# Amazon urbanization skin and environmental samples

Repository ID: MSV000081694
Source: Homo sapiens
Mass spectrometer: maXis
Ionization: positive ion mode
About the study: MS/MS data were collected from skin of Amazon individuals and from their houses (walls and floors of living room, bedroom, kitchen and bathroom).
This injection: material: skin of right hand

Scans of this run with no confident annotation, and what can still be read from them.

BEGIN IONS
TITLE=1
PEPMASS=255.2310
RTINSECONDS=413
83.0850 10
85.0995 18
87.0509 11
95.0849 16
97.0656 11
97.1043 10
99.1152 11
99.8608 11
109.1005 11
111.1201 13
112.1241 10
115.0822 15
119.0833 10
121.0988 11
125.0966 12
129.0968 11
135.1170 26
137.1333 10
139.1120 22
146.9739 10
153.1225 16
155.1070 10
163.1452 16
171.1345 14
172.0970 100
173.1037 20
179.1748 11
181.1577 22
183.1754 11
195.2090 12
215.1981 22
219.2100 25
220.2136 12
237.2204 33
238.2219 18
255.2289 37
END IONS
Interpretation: Composition C16H31O2+; not identified further. Some main peaks are unassigned, so the spectrum may be mixed.

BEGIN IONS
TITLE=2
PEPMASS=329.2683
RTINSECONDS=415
93.0693 18 C7H9+
95.0870 19
97.0648 5 C6H9O+
107.0877 5
109.1009 10 C8H13+
111.0822 9
121.1019 29 C9H13+
123.1151 10
125.1330 6 C9H17+
127.1448 6
129.1297 5
135.1165 19 C10H15+
136.1237 6
137.1331 6 C10H17+
139.0761 5 C8H11O2+
149.1357 6
153.1227 7
155.1416 9
163.1492 6 C12H19+
167.1461 8
172.0955 5
177.1618 7
210.1360 5
219.2112 53 C16H27+
220.2088 8
221.1622 5
237.2208 100 C16H29O+ loss of C3H8O3
238.2252 14
255.2338 15
256.2383 10
282.2745 6
287.0828 5
307.1652 6
311.2588 67 C19H35O3+ loss of H2O
312.2583 14
327.2268 6
END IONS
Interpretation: Likely the lipid MG 16:1 (C19H36O4, [M+H]+).

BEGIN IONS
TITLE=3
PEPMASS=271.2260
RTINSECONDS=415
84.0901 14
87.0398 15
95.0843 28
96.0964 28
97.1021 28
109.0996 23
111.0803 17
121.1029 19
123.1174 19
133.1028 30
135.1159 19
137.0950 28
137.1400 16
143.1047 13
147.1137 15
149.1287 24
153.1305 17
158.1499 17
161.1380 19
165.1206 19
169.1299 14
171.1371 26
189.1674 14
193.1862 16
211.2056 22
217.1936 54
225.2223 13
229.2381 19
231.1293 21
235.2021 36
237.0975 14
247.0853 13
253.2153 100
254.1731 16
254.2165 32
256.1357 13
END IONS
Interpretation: Ion formula probably C16H31O3+.
